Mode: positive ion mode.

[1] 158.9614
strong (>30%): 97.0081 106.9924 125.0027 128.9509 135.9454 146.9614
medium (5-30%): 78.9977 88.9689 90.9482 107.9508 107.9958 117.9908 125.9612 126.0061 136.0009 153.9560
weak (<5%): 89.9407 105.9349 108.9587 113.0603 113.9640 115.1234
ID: Likely iron adduct ion: FeC3H5NO3+. (p = 0.97). Retention 0.5 min.

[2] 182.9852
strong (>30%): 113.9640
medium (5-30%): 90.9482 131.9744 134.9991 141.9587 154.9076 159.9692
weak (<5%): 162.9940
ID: Reads as inorganic or metal-containing ion. (p = 0.80). Retention 0.5 min.

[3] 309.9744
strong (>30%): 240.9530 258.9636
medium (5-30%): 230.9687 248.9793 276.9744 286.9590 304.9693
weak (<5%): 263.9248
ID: Reads as inorganic or metal-containing ion. (p = 0.80). Retention 0.5 min.

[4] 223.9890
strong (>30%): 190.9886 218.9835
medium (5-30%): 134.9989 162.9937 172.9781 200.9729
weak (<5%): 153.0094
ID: Reads as metal adduct ion. (p = 0.58). Retention 0.5 min.

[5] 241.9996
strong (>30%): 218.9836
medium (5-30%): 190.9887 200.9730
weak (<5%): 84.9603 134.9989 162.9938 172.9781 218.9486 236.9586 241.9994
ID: Reads as inorganic or metal-containing ion. (p = 0.80). Retention 0.5 min.

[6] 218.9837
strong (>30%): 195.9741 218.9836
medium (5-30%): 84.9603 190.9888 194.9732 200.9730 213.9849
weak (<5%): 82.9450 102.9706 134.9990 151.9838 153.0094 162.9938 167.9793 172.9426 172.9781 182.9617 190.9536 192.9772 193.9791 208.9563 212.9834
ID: Reads as inorganic or metal-containing ion. (p = 0.80). Retention 0.6 min.

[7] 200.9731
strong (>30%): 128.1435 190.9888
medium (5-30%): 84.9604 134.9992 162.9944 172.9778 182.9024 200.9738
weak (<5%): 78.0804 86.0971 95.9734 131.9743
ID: Likely calcium adduct ion: CaC8H3NO3+. This scan alone may not settle the call. (p = 0.91). Retention 0.6 min.

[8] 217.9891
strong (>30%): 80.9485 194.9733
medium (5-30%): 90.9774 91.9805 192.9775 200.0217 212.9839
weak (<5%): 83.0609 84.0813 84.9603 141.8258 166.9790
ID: Reads as inorganic or metal-containing ion. (p = 0.80). Retention 0.6 min.

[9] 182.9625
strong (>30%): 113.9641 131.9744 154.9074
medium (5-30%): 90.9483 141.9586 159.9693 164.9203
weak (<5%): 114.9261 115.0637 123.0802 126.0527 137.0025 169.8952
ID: Reads as inorganic or metal-containing ion. (p = 0.80). Retention 0.6 min.

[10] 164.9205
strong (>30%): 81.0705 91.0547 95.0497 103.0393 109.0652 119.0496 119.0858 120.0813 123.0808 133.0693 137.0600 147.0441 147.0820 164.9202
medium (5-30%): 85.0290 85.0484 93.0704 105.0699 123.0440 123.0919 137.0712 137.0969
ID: Formula: undetermined. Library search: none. Retention 0.6 min.

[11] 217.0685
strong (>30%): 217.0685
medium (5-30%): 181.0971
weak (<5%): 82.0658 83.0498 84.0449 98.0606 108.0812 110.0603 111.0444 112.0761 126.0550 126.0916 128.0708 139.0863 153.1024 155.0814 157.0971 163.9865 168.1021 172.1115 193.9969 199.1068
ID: Best ion formula, uncertain: C7H14NaO6+. This scan alone may not settle the call. Retention 0.6 min.

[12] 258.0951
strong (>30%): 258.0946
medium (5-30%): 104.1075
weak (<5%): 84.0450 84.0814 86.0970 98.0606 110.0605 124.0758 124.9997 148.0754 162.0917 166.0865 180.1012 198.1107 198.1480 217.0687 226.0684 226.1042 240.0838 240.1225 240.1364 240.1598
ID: Fragments with one fitting formula: 104.1075 C5H14NO+, 98.0606 C5H8NO+, 86.0970 C5H12N+, 84.0814 C5H10N+, 84.0450 C4H6NO+. Ranked ion formulas (unconfirmed): C15H16NOS+, score 0.22. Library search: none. Retention 0.6 min.

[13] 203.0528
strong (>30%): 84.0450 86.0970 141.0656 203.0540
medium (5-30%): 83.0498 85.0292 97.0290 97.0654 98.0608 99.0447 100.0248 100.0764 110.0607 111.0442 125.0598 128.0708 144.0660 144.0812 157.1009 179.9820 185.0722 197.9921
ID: Fragments with one fitting formula: 110.0607 C6H8NO+, 98.0608 C5H8NO+, 84.0450 C4H6NO+. Formula: undetermined. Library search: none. Retention 0.6 min.

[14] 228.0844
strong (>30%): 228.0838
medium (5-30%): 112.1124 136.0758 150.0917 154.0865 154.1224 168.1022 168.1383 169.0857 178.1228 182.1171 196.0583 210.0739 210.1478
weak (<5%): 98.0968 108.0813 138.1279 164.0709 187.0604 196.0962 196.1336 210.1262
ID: The ion is C8H15NNaO5+. This scan alone may not settle the call. Retention 0.6 min.

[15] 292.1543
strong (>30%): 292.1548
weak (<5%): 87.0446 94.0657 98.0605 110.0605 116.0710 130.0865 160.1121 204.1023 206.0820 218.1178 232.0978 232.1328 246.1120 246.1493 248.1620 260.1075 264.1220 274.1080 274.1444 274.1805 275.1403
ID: C16H22NO4+; most likely C16H21NO4 as [M+H]+. No structure assigned. (p = 0.78). Retention 0.6 min.
Candidates for C16H21NO4 [M+H]+, with the chance of each: 4-cyano-4-(3,4-dimethoxyphenyl)-5-methylhexanoic acid, COc1ccc(C(C#N)(CCC(=O)O)C(C)C)cc1OC, p=19%; CCN(CC)c1ccc2c(c1)OC(=O)C(CC(=O)O)C2C, p=3%; none of these, p=78%
Annotated peaks: 87.0446 = C4H7O2+; 94.0657 = C6H8N+; 98.0605 = C5H8NO+; 110.0605 = C6H8NO+; 116.0710 = C5H10NO2+; 130.0865 = C6H12NO2+; 160.1121 = C11H14N+; 204.1023 = C12H14NO2+ (loss of C4H8O2); 206.0820 = C11H12NO3+ (loss of C5H10O); 218.1178 = C13H16NO2+ (loss of C3H6O2); 232.0978 = C13H14NO3+ (loss of C3H8O); 246.1493 = C15H20NO2+ (loss of CH2O2); 274.1444 = C16H20NO3+ (loss of H2O); 292.1548 = C16H22NO4+ (precursor)

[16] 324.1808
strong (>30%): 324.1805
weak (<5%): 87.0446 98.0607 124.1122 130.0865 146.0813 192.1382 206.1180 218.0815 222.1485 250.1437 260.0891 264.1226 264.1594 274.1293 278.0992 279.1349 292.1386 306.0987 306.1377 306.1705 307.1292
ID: Best ion formula, uncertain: C17H26NO5+. This ion alone may not settle the call. Retention 0.6 min.

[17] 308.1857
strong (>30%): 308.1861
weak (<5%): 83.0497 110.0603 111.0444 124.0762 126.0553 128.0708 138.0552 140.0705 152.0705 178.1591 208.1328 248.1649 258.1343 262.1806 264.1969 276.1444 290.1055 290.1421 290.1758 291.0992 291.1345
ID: Best ion formula, uncertain: C17H26NO4+. This scan alone may not settle the call. (p = 0.81). Retention 0.7 min.
Annotated peaks: 83.0497 = C5H7O+; 110.0603 = C6H8NO+; 111.0444 = C6H7O2+; 124.0762 = C7H10NO+; 126.0553 = C6H8NO2+; 128.0708 = C6H10NO2+; 138.0552 = C7H8NO2+; 140.0705 = C7H10NO2+; 152.0705 = C8H10NO2+; 178.1591 = C12H20N+; 248.1649 = C15H22NO2+ (loss of C2H4O2); 262.1806 = C16H24NO2+ (loss of CH2O2); 264.1969 = C16H26NO2+ (loss of CO2); 290.1758 = C17H24NO3+ (loss of H2O); 308.1861 = C17H26NO4+ (precursor)

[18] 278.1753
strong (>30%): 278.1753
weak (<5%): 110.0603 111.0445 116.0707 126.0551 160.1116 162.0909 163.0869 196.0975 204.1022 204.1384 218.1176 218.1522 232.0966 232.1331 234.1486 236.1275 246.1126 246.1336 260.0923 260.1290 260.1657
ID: Best ion formula, uncertain: C16H24NO3+. (p = 0.89). Retention 0.7 min.
Annotated peaks: 110.0603 = C6H8NO+; 111.0445 = C6H7O2+; 116.0707 = C5H10NO2+; 126.0551 = C6H8NO2+; 160.1116 = C11H14N+; 162.0909 = C10H12NO+; 196.0975 = C10H14NO3+ (loss of C6H10); 204.1022 = C12H14NO2+ (loss of C4H10O); 204.1384 = C13H18NO+ (loss of C3H6O2); 218.1176 = C13H16NO2+ (loss of C3H8O); 232.1331 = C14H18NO2+ (loss of C2H6O); 260.1657 = C16H22NO2+ (loss of H2O); 278.1753 = C16H24NO3+ (precursor)

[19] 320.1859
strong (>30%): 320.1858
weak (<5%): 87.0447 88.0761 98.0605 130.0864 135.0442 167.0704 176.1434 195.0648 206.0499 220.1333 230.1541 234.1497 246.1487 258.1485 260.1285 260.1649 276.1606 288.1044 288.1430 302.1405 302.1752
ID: Best ion formula, uncertain: C18H26NO4+. This scan alone may not settle the call. (p = 0.80). Retention 0.7 min.
Annotated peaks: 87.0447 = C4H7O2+; 88.0761 = C4H10NO+; 98.0605 = C5H8NO+; 130.0864 = C6H12NO2+; 135.0442 = C8H7O2+; 167.0704 = C9H11O3+; 176.1434 = C12H18N+; 220.1333 = C13H18NO2+; 230.1541 = C15H20NO+ (loss of C3H6O3); 234.1497 = C14H20NO2+ (loss of C4H6O2); 260.1285 = C15H18NO3+ (loss of C3H8O); 260.1649 = C16H22NO2+ (loss of C2H4O2); 276.1606 = C16H22NO3+ (loss of C2H4O); 302.1752 = C18H24NO3+ (loss of H2O); 320.1858 = C18H26NO4+ (precursor)

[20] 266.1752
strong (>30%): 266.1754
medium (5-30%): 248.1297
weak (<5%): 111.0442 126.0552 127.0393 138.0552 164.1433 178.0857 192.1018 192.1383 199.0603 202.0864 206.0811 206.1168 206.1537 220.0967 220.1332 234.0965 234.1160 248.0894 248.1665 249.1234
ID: Best ion formula, uncertain: C15H24NO3+. Retention 0.7 min.

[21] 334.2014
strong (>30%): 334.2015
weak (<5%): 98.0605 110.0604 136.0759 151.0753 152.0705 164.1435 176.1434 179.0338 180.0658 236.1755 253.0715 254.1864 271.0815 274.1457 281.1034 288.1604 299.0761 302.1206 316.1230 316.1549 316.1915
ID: Best ion formula, uncertain: C19H28NO4+. (p = 0.85). Retention 0.7 min.
Candidates for C19H27NO4 [M+H]+, with the chance of each: Drotebanol, COc1ccc2c(c1OC)C13CCN(C)C(C2)C1(O)CCC(O)C3, p=10%; COc1ccc(OC)c(C2C3CCCCC3(O)CCN2C(C)=O)c1, p=4%; none of these, p=86%
Annotated peaks: 98.0605 = C5H8NO+; 110.0604 = C6H8NO+; 136.0759 = C8H10NO+; 151.0753 = C9H11O2+; 152.0705 = C8H10NO2+; 164.1435 = C11H18N+; 176.1434 = C12H18N+; 179.0338 = C9H7O4+; 180.0658 = C9H10NO3+; 274.1457 = C16H20NO3+ (loss of C3H8O); 288.1604 = C17H22NO3+ (loss of C2H6O); 316.1915 = C19H26NO3+ (loss of H2O); 334.2015 = C19H28NO4+ (precursor)

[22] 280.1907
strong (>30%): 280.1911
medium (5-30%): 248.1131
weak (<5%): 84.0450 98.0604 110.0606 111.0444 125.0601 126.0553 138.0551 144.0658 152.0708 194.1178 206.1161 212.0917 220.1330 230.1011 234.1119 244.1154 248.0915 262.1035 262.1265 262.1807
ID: The ion is C16H26NO3+. This scan alone may not settle the call. (p = 0.96). Retention 0.7 min.
Annotated peaks: 84.0450 = C4H6NO+; 98.0604 = C5H8NO+; 110.0606 = C6H8NO+; 111.0444 = C6H7O2+; 125.0601 = C7H9O2+; 126.0553 = C6H8NO2+; 138.0551 = C7H8NO2+; 144.0658 = C6H10NO3+; 152.0708 = C8H10NO2+; 194.1178 = C11H16NO2+ (loss of C5H10O); 262.1807 = C16H24NO2+ (loss of H2O); 280.1911 = C16H26NO3+ (precursor)

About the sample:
Source given for the study: environmental samples
MS platform: Q Exactive
Preparation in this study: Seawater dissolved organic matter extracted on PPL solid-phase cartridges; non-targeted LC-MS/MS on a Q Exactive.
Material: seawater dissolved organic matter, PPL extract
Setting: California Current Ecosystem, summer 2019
Extract: PPL solid-phase extraction
Data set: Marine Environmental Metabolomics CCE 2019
